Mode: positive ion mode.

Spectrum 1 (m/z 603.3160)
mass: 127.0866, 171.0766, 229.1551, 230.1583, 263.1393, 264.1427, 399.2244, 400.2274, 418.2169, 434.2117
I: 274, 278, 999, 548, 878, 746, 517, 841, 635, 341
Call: Likely formula C29H42N6O8 ([M+H]+, ion C29H43N6O8+). Class: Carboxylic acids and derivatives. A better scan would help confirm this. Confidence 0.85. RT 4.3 min.
Peak assignments: 171.0766 C7H11N2O3+; 229.1551 C11H21N2O3+; 263.1393 C14H19N2O3+; 399.2244 C18H31N4O6+; 434.2117 C16H30N6O8+•

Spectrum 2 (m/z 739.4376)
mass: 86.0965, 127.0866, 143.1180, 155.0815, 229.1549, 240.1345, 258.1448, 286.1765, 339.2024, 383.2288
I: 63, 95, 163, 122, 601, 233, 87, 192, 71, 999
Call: Fragments with one fitting formula: 143.1180 C7H15N2O+, 86.0965 C5H12N+. RT 4.4 min.

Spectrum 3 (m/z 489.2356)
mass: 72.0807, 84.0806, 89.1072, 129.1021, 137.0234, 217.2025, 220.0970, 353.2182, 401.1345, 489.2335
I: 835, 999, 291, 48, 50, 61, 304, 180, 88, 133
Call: Likely Cepaciachelin, NCCCCNC(=O)C(CCCCNC(=O)c1cccc(O)c1O)NC(=O)c1cccc(O)c1O (C24H32N4O7, [M+H]+). Class: Benzene and substituted derivatives. Confidence 0.73. RT 4.4 min.
Peak assignments: 72.0807 C4H10N+ (piece *CCCCN); 84.0806 C5H10N+; 89.1072 C4H13N2+ (piece *NCCCCN); 129.1021 C6H13N2O+; 137.0234 C7H5O3+ (piece *C(=O)c1cccc(O)c1O); 217.2025 C10H25N4O+; 220.0970 C12H14NO3+; 353.2182 C17H29N4O4+; 401.1345 C20H21N2O7+ (piece *C(=O)C(CCCCNC(=O)c1cccc(O)c1O)NC(=O)c1cccc(O)c1O); 489.2335 C24H33N4O7+ (precursor)
Possible structures for C24H32N4O7 [M+H]+ (probability): Cepaciachelin, NCCCCNC(=O)C(CCCCNC(=O)c1cccc(O)c1O)NC(=O)c1cccc(O)c1O (73%); something else (27%)

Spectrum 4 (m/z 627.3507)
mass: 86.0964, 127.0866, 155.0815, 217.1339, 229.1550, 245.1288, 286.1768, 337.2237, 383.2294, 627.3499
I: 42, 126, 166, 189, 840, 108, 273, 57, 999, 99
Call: Likely Isoleucine, L-prolyl-phenylalanyl-prolylglycyl-prolyl-, CCC(C)C(NC(=O)C1CCCN1C(=O)CNC(=O)C1CCCN1C(=O)C(Cc1ccccc1)NC(=O)C1CCCN1)C(=O)O or a close isomer (C32H46N6O7, [M+H]+). Class: Polypeptides. Confidence 0.72. RT 4.7 min.
Peak assignments: 86.0964 C5H12N+; 217.1339 C13H17N2O+; 229.1550 C11H21N2O3+; 245.1288 C14H17N2O2+; 286.1768 C13H24N3O4+; 383.2294 C18H31N4O5+; 627.3499 C32H47N6O7+ (precursor)
Possible structures for C32H46N6O7 [M+H]+ (probability): Isoleucine, L-prolyl-phenylalanyl-prolylglycyl-prolyl-, CCC(C)C(NC(=O)C1CCCN1C(=O)CNC(=O)C1CCCN1C(=O)C(Cc1ccccc1)NC(=O)C1CCCN1)C(=O)O (72%); CC(C)CC(NC(=O)C1CCCN1C(=O)CNC(=O)C1CCCN1C(=O)C(Cc1ccccc1)NC(=O)C1CCCN1)C(=O)O (in silico) (3%); something else (25%)

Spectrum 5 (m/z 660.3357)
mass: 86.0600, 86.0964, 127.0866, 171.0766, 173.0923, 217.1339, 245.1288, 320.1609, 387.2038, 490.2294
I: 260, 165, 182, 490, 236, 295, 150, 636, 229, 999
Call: Likely formula C31H45N7O9 ([M+H]+, ion C31H46N7O9+). Confidence 0.85. RT 4.3 min.
Peak assignments: 86.0600 C4H8NO+; 86.0964 C5H12N+; 171.0766 C7H11N2O3+; 173.0923 C7H13N2O3+; 217.1339 C13H17N2O+; 245.1288 C14H17N2O2+; 387.2038 C20H27N4O4+; 490.2294 C23H32N5O7+

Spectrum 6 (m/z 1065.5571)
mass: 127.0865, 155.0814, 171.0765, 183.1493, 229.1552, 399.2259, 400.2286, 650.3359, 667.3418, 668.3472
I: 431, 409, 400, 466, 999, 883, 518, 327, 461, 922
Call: Fragments with one fitting formula: 171.0765 C7H11N2O3+. RT 4.3 min.

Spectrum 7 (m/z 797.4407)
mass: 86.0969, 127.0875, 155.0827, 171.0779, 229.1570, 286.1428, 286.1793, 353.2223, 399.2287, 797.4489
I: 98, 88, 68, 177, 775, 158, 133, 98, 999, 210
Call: Fragments with one fitting formula: 86.0969 C5H12N+. RT 4.6 min.

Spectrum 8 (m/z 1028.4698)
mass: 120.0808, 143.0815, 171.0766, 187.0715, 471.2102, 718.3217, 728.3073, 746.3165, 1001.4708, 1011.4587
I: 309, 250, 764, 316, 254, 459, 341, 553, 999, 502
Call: Fragments with one fitting formula: 171.0766 C7H11N2O3+, 143.0815 C6H11N2O2+, 120.0808 C8H10N+. Often a marker: 120.0808 (phenylalanine immonium); isomers are possible. RT 4.8 min.

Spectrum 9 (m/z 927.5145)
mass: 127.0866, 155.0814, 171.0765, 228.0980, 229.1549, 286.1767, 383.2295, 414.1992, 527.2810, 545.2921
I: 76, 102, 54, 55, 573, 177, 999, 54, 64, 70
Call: Fragments with one fitting formula: 171.0765 C7H11N2O3+. RT 4.5 min.

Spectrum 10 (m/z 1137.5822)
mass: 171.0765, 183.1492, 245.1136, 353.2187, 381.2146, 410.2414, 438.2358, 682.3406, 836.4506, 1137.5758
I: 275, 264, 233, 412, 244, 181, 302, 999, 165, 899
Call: Fragments with one fitting formula: 171.0765 C7H11N2O3+. RT 4.3 min.

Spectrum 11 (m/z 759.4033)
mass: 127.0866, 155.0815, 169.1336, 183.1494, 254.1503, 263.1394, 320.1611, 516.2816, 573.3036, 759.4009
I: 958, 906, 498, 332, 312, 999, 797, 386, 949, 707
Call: Fragments with one fitting formula: 169.1336 C9H17N2O+. RT 4.7 min.

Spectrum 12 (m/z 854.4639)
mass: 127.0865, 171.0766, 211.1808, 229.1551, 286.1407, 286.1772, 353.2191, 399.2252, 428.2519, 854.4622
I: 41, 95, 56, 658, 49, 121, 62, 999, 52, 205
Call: Likely formula C38H63N9O13 ([M+H]+, ion C38H64N9O13+). Confidence 0.76. RT 4.5 min.
Peak assignments: 171.0766 C7H11N2O3+; 211.1808 C12H23N2O+; 229.1551 C11H21N2O3+; 854.4622 C38H64N9O13+ (precursor)

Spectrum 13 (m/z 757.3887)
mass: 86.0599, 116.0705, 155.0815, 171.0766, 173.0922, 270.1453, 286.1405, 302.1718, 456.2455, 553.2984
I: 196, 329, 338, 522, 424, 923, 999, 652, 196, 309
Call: Ion formula probably C36H53N8O10+. Confidence 0.56. RT 4.5 min.
Peak assignments: 86.0599 C4H8NO+; 116.0705 C5H10NO2+; 171.0766 C7H11N2O3+; 173.0922 C7H13N2O3+; 456.2455 C20H34N5O7+; 553.2984 C25H41N6O8+

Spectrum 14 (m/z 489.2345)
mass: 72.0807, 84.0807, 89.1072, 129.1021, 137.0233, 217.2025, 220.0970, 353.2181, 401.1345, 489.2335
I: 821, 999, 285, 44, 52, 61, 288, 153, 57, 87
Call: Likely Cepaciachelin, NCCCCNC(=O)C(CCCCNC(=O)c1cccc(O)c1O)NC(=O)c1cccc(O)c1O (C24H32N4O7, [M+H]+). Class: Benzene and substituted derivatives. Confidence 0.73. RT 4.2 min.
Peak assignments: 72.0807 C4H10N+ (piece *CCCCN); 84.0807 C5H10N+; 89.1072 C4H13N2+ (piece *NCCCCN); 129.1021 C6H13N2O+; 137.0233 C7H5O3+ (piece *C(=O)c1cccc(O)c1O); 217.2025 C10H25N4O+; 220.0970 C12H14NO3+; 353.2181 C17H29N4O4+; 401.1345 C20H21N2O7+ (piece *C(=O)C(CCCCNC(=O)c1cccc(O)c1O)NC(=O)c1cccc(O)c1O); 489.2335 C24H33N4O7+ (precursor)
Possible structures for C24H32N4O7 [M+H]+ (probability): Cepaciachelin, NCCCCNC(=O)C(CCCCNC(=O)c1cccc(O)c1O)NC(=O)c1cccc(O)c1O (73%); something else (27%)

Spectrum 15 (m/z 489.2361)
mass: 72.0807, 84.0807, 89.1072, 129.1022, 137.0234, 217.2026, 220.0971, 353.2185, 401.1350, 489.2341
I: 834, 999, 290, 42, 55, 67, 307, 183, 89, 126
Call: Likely Cepaciachelin, NCCCCNC(=O)C(CCCCNC(=O)c1cccc(O)c1O)NC(=O)c1cccc(O)c1O (C24H32N4O7, [M+H]+). Class: Benzene and substituted derivatives. Confidence 0.73. RT 4.4 min.
Peak assignments: 72.0807 C4H10N+ (piece *CCCCN); 84.0807 C5H10N+; 89.1072 C4H13N2+ (piece *NCCCCN); 129.1022 C6H13N2O+; 137.0234 C7H5O3+ (piece *C(=O)c1cccc(O)c1O); 217.2026 C10H25N4O+; 220.0971 C12H14NO3+; 353.2185 C17H29N4O4+; 401.1350 C20H21N2O7+ (piece *C(=O)C(CCCCNC(=O)c1cccc(O)c1O)NC(=O)c1cccc(O)c1O); 489.2341 C24H33N4O7+ (precursor)
Possible structures for C24H32N4O7 [M+H]+ (probability): Cepaciachelin, NCCCCNC(=O)C(CCCCNC(=O)c1cccc(O)c1O)NC(=O)c1cccc(O)c1O (73%); something else (27%)

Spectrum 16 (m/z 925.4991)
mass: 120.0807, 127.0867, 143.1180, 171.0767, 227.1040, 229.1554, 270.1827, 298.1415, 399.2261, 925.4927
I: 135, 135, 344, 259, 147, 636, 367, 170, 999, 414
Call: Fragments with one fitting formula: 171.0767 C7H11N2O3+, 143.1180 C7H15N2O+, 120.0807 C8H10N+. RT 4.7 min.

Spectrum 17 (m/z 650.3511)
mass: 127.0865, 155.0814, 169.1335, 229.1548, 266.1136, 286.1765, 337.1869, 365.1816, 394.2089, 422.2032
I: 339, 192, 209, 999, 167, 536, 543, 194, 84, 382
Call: Likely formula C30H47N7O9 ([M+H]+, ion C30H48N7O9+). Confidence 0.88. RT 4.7 min.
Peak assignments: 169.1335 C9H17N2O+; 229.1548 C11H21N2O3+; 266.1136 C12H16N3O4+; 422.2032 C19H28N5O6+

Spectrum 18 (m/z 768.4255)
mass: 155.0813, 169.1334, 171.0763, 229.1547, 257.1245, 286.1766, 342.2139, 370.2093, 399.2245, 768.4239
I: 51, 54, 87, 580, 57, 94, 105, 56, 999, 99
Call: Fragments with one fitting formula: 171.0763 C7H11N2O3+, 169.1334 C9H17N2O+. RT 4.3 min.

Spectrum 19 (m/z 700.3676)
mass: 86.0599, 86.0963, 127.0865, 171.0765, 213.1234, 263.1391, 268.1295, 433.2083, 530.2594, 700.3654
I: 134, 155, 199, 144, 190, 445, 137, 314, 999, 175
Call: Ion formula probably C34H50N7O9+. Confidence 0.59. RT 4.2 min.
Peak assignments: 86.0599 C4H8NO+; 86.0963 C5H12N+; 171.0765 C7H11N2O3+; 213.1234 C10H17N2O3+; 263.1391 C14H19N2O3+; 433.2083 C21H29N4O6+; 700.3654 C34H50N7O9+ (precursor)

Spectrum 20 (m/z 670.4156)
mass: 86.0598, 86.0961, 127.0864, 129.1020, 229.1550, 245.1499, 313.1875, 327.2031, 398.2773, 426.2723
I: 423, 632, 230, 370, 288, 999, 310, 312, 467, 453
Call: Fragments with one fitting formula: 86.0961 C5H12N+, 86.0598 C4H8NO+. Often a marker: 86.0961 (leucine or isoleucine immonium); isomers are possible. RT 4.8 min.

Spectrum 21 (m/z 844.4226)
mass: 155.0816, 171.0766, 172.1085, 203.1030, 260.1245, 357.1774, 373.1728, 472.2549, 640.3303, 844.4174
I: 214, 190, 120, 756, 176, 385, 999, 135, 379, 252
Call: Ion formula probably C39H58N9O12+. Confidence 0.53. RT 4.3 min.
Peak assignments: 171.0766 C7H11N2O3+; 172.1085 C7H14N3O2+; 203.1030 C8H15N2O4+; 640.3303 C28H46N7O10+; 844.4174 C39H58N9O12+ (precursor)

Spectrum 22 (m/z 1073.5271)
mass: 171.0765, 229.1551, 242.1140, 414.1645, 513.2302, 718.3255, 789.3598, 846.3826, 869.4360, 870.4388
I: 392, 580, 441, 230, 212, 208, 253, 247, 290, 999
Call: Fragments with one fitting formula: 171.0765 C7H11N2O3+. RT 4.5 min.

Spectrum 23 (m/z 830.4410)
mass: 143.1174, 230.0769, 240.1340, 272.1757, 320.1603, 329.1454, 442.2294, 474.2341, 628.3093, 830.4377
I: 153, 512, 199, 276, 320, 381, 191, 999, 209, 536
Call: Unknown. RT 4.7 min.

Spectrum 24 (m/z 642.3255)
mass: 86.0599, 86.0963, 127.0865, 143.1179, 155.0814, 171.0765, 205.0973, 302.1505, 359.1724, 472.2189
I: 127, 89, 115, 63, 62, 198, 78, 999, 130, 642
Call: Fragments with one fitting formula: 171.0765 C7H11N2O3+, 143.1179 C7H15N2O+, 86.0963 C5H12N+, 86.0599 C4H8NO+. RT 4.6 min.

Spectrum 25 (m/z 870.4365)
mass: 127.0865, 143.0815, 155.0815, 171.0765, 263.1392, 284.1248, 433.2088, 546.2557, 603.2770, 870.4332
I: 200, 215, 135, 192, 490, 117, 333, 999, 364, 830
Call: Fragments with one fitting formula: 171.0765 C7H11N2O3+, 143.0815 C6H11N2O2+. RT 4.3 min.

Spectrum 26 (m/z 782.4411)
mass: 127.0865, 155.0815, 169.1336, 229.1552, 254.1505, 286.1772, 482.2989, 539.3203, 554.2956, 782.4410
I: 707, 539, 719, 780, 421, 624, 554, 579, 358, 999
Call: Fragments with one fitting formula: 169.1336 C9H17N2O+. RT 4.3 min.

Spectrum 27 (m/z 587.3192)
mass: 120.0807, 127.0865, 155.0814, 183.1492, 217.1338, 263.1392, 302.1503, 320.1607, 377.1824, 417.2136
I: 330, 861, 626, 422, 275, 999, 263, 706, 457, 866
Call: Likely formula C29H42N6O7 ([M+H]+, ion C29H43N6O7+). Confidence 0.88. RT 4.5 min.
Peak assignments: 120.0807 C8H10N+; 183.1492 C10H19N2O+; 217.1338 C13H17N2O+; 263.1392 C14H19N2O3+; 302.1503 C16H20N3O3+; 320.1607 C16H22N3O4+; 377.1824 C18H25N4O5+; 417.2136 C21H29N4O5+

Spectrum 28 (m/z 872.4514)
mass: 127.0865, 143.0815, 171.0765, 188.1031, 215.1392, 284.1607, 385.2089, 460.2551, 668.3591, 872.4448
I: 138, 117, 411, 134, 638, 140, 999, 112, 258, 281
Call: Fragments with one fitting formula: 171.0765 C7H11N2O3+, 143.0815 C6H11N2O2+. RT 4.7 min.

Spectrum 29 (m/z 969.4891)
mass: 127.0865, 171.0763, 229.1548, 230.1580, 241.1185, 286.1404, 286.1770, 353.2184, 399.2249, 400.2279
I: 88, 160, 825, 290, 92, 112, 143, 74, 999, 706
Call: Fragments with one fitting formula: 171.0763 C7H11N2O3+. RT 4.6 min.

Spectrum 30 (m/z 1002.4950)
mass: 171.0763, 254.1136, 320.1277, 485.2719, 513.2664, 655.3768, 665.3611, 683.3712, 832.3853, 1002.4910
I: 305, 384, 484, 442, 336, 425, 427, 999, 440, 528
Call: Ion formula probably C42H72N11O15S+. Confidence 0.51. RT 4.2 min.
Peak assignments: 171.0763 C7H11N2O3+; 1002.4910 C42H72N11O15S+ (precursor)

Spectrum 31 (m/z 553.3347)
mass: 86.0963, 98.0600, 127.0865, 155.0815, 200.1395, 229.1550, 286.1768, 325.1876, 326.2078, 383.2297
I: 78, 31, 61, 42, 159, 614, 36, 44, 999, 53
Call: Tentatively CCC(C)C(NC(=O)C(N)CC(N)=O)C(=O)N1CCCC1C(=O)N1CCCC1C(=O)NC(CC(C)C)C(=O)O or a related isomer (C26H44N6O7, [M+H]+). Class: Polypeptides. Confidence 0.53. RT 4.3 min.
Peak assignments: 86.0963 C5H12N+; 200.1395 C9H18N3O2+; 229.1550 C11H21N2O3+; 325.1876 C15H25N4O4+; 326.2078 C16H28N3O4+; 383.2297 C18H31N4O5+
Possible structures for C26H44N6O7 [M+H]+ (probability): CCC(C)C(NC(=O)C(N)CC(N)=O)C(=O)N1CCCC1C(=O)N1CCCC1C(=O)NC(CC(C)C)C(=O)O (30%); CCC(C)C(NC(=O)C1CCCN1C(=O)C1CCCN1C(=O)C(NC(=O)C(N)CC(N)=O)C(C)CC)C(=O)O (in silico) (10%); something else (60%)

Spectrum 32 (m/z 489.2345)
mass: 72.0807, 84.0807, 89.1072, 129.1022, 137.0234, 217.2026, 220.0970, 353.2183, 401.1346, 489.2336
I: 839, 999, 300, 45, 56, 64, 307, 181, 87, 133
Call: Likely Cepaciachelin, NCCCCNC(=O)C(CCCCNC(=O)c1cccc(O)c1O)NC(=O)c1cccc(O)c1O (C24H32N4O7, [M+H]+). Class: Benzene and substituted derivatives. Confidence 0.73. RT 4.3 min.
Peak assignments: 72.0807 C4H10N+ (piece *CCCCN); 84.0807 C5H10N+; 89.1072 C4H13N2+ (piece *NCCCCN); 129.1022 C6H13N2O+; 137.0234 C7H5O3+ (piece *C(=O)c1cccc(O)c1O); 217.2026 C10H25N4O+; 220.0970 C12H14NO3+; 353.2183 C17H29N4O4+; 401.1346 C20H21N2O7+ (piece *C(=O)C(CCCCNC(=O)c1cccc(O)c1O)NC(=O)c1cccc(O)c1O); 489.2336 C24H33N4O7+ (precursor)
Possible structures for C24H32N4O7 [M+H]+ (probability): Cepaciachelin, NCCCCNC(=O)C(CCCCNC(=O)c1cccc(O)c1O)NC(=O)c1cccc(O)c1O (73%); something else (27%)

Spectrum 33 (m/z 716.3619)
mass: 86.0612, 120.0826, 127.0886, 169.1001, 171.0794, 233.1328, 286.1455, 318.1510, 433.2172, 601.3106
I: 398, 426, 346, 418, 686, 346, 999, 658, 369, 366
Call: Likely formula C34H49N7O10 ([M+H]+, ion C34H50N7O10+). A better scan would help confirm this. Confidence 0.88. RT 4.4 min.
Peak assignments: 171.0794 C10H9N3+•; 233.1328 C18H17+; 286.1455 C20H18N2+•

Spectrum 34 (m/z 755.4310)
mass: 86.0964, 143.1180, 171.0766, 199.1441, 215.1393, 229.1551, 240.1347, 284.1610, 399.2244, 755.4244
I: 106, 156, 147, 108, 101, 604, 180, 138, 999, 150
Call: Fragments with one fitting formula: 171.0766 C7H11N2O3+, 143.1180 C7H15N2O+, 86.0964 C5H12N+. RT 4.4 min.

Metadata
Species: Burkholderia
Acquired on: Orbitrap ID-X
Sample: method: Orbitrap ID-X LC-MS/MS; medium: 2S4G; extract: XAD resin
Title: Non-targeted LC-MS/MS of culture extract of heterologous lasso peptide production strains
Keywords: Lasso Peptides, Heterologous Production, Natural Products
